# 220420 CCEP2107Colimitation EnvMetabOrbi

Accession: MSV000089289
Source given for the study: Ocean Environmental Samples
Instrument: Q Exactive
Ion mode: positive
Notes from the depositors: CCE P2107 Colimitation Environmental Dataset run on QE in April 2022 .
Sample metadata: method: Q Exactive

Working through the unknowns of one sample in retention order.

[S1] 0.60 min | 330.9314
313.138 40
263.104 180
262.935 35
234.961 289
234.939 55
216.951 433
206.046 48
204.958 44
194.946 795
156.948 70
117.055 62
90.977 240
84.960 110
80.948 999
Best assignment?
Reads as inorganic or metal-containing ion. (p = 0.80)

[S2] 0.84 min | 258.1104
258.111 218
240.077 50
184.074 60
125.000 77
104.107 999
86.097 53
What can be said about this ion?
Ranked ion formulas (unconfirmed): C8H21NO6P+ (91% of fragment height); C10H21KNO4+ (91% of fragment height); C13H15F3NO+ (68% of fragment height). Under C8H21NO6P+: fragments: 184.074 C5H15NO4P+, 125.000 C2H6O4P+, 104.107 C5H14NO+, 86.097 C5H12N+. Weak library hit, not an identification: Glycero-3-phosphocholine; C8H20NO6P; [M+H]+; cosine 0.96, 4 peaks.

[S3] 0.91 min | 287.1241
287.125 999 precursor
269.113 53 C12H17N2O5+ loss of H2O
265.111 120
264.124 48
248.108 58
245.113 55 C10H17N2O5+ loss of C2H2O
227.102 78 C10H15N2O4+ loss of C2H4O2
218.098 54
211.089 60
209.093 73 C10H13N2O3+ loss of C2H6O3
126.092 51 C7H12NO+
111.044 65 C6H7O2+
86.097 44 C5H12N+
84.081 57 C5H10N+
What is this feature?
Tentative composition C12H19N2O6+. This ion alone may not settle the call. (p = 0.73)
